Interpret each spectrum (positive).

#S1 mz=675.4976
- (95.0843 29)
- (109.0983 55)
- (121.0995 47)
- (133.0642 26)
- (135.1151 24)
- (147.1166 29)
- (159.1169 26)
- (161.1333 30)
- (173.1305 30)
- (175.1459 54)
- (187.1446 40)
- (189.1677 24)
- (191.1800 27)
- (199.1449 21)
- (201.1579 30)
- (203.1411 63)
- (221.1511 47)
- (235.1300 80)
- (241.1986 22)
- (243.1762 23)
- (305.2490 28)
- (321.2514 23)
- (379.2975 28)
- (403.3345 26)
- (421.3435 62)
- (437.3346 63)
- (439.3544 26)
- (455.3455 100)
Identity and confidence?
Ion formula probably C44H67O5+. Another ion of the same compound would help confirm this. Some main peaks are unassigned, so the spectrum may be mixed. RT = 1026 s

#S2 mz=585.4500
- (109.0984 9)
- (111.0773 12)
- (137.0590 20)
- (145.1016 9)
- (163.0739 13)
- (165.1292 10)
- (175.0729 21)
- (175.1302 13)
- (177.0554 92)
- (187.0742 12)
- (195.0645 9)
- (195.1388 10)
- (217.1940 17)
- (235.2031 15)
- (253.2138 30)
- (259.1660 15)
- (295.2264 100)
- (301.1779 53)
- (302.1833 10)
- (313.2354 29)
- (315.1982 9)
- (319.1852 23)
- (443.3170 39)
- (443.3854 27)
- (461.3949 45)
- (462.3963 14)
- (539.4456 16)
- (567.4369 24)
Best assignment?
Fragments: 461.3949 C30H53O3+, 301.1779 C19H25O3+, 295.2264 C18H31O3+, 253.2138 C16H29O2+. Ion formula probably C37H61O5+. Estimated probability 0.80. RT = 1022 s

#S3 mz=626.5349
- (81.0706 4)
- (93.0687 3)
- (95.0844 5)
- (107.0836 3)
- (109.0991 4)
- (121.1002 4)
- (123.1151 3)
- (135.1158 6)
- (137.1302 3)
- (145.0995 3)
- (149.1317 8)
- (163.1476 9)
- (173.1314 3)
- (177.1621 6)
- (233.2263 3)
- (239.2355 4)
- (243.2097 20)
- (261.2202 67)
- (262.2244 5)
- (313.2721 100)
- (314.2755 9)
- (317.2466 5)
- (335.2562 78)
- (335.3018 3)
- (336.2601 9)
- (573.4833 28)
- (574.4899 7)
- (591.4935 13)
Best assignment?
Ion formula probably C37H72NO6+. RT = 1025 s

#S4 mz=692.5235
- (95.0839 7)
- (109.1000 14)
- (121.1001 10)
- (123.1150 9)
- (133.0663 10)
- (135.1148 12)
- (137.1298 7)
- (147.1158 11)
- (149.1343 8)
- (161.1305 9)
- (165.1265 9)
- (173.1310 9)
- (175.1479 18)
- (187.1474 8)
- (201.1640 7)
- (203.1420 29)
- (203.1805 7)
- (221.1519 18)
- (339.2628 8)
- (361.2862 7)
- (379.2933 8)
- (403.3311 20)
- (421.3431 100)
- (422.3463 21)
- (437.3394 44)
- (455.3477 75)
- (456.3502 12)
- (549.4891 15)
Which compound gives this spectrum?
Fragments: 455.3477 C30H47O3+, 437.3394 C30H45O2+, 421.3431 C30H45O+, 203.1420 C14H19O+. Ion formula probably C44H70NO5+. Estimated probability 0.79. RT = 1029 s

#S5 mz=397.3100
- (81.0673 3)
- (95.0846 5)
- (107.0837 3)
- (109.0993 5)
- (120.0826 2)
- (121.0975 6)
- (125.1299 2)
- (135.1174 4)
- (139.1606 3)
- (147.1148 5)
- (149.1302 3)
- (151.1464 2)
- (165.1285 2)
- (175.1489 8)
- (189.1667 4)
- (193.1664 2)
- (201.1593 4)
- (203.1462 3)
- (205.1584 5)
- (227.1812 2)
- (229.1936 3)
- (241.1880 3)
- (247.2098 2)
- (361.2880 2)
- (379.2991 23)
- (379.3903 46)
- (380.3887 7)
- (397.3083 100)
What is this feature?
Composition C27H41O2+; not identified further. This scan alone may not settle the call. RT = 1016 s

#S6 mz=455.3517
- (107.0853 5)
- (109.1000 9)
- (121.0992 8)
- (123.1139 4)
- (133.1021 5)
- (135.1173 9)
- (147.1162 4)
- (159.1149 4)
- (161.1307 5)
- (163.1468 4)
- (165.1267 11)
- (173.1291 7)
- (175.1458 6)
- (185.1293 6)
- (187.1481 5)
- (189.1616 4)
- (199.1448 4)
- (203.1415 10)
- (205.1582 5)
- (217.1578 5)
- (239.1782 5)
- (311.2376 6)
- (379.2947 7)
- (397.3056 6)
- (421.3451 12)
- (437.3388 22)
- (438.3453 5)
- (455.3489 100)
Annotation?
Composition C30H47O3+; not identified further. RT = 1021 s

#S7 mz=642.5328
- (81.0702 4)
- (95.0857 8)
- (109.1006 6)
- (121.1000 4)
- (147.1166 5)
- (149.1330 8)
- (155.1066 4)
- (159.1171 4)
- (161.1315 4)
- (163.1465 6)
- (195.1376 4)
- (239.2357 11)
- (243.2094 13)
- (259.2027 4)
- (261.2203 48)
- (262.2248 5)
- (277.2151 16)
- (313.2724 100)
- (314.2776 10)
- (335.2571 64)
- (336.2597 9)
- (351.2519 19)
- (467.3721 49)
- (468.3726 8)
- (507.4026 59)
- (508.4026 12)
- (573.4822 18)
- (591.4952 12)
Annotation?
Ion formula probably C37H72NO7+. This scan alone may not settle the call. Estimated probability 0.58. RT = 1015 s

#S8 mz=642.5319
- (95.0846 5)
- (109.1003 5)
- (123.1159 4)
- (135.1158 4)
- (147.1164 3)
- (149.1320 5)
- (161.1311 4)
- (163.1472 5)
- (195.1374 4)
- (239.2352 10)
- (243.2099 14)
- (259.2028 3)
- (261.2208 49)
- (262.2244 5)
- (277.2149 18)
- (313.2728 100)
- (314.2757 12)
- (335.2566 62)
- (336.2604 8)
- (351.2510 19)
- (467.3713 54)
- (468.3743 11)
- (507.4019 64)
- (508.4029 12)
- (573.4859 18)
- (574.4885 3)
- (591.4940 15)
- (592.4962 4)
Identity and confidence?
Ion formula probably C37H72NO7+. This scan alone may not settle the call. Estimated probability 0.65. RT = 1015 s

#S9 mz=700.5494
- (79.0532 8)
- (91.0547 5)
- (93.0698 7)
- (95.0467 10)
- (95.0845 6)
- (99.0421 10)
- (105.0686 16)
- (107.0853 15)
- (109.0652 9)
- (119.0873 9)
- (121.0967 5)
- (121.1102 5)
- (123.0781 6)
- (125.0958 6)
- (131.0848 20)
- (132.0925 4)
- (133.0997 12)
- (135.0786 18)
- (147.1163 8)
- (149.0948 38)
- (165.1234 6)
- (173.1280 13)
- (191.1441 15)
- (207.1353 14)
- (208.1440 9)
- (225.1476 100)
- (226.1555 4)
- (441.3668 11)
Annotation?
Ion formula probably C43H74NO6+. Estimated probability 0.64. RT = 1027 s

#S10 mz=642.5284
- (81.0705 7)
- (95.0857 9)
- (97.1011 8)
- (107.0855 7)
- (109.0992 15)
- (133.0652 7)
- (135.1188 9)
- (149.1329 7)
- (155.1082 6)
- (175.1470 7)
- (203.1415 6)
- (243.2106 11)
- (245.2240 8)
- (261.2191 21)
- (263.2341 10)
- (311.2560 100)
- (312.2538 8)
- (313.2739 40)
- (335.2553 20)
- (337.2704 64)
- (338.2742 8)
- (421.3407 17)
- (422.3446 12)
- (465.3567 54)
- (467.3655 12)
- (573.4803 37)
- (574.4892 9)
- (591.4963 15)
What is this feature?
Ion formula probably C37H72NO7+. Estimated probability 0.84. RT = 1026 s

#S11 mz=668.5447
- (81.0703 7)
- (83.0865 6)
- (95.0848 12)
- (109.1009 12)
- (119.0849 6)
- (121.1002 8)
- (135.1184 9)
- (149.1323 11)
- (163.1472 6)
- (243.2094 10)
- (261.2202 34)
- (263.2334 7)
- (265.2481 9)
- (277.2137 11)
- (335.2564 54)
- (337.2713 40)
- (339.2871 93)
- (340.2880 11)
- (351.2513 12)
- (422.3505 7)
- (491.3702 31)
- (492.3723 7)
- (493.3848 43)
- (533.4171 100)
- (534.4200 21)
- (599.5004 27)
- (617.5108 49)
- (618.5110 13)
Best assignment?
Composition C39H74NO7+; not identified further. Estimated probability 0.95. RT = 1017 s

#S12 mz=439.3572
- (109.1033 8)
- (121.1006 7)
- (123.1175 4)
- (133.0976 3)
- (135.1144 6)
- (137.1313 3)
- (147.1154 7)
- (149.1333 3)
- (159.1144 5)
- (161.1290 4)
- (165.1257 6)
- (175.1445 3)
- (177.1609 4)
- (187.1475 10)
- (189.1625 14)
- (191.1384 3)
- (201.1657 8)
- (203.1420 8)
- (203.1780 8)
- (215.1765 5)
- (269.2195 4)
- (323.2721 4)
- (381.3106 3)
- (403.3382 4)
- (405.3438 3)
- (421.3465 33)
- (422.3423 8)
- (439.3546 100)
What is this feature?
Assigned ions: 203.1780 C15H23+, 203.1420 C14H19O+, 189.1625 C14H21+, 187.1475 C14H19+, 165.1257 C11H17O+, 147.1154 C11H15+. Composition C30H47O2+; not identified further. RT = 1020 s

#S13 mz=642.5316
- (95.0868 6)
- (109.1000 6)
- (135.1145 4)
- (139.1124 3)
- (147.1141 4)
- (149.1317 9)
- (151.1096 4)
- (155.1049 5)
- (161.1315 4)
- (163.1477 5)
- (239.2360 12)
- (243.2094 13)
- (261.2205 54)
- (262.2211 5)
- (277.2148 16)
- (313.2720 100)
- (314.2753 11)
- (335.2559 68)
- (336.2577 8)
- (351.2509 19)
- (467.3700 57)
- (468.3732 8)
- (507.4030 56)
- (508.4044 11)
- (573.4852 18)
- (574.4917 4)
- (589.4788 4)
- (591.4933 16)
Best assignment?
Ion formula probably C37H72NO7+. This scan alone may not settle the call. Estimated probability 0.70. RT = 1016 s

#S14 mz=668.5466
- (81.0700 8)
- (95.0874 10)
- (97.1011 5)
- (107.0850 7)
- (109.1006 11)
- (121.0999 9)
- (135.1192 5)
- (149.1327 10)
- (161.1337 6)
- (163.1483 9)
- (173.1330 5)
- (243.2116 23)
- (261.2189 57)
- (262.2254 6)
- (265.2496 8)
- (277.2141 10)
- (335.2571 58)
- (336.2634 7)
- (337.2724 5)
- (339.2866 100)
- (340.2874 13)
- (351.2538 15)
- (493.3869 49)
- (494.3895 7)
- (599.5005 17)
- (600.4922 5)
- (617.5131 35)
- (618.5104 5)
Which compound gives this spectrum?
Main product ions: 339.2866 C21H39O3+, 335.2571 C21H35O3+, 261.2189 C18H29O+. Ion formula probably C39H74NO7+. RT = 1029 s

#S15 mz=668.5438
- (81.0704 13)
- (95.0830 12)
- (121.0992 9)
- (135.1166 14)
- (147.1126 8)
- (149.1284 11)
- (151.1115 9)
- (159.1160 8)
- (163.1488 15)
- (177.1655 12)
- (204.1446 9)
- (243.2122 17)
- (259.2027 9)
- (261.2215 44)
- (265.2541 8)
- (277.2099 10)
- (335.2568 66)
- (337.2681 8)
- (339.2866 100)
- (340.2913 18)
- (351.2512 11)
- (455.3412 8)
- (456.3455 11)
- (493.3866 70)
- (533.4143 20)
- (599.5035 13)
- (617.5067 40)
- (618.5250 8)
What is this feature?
Ion formula probably C39H74NO7+. RT = 1024 s

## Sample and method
Species: Euphorbia amygdaloides
MS platform: Maxis II q-TOF
Preparation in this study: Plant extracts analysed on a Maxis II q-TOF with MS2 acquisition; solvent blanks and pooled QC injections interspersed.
Project: Various plant parts
MassIVE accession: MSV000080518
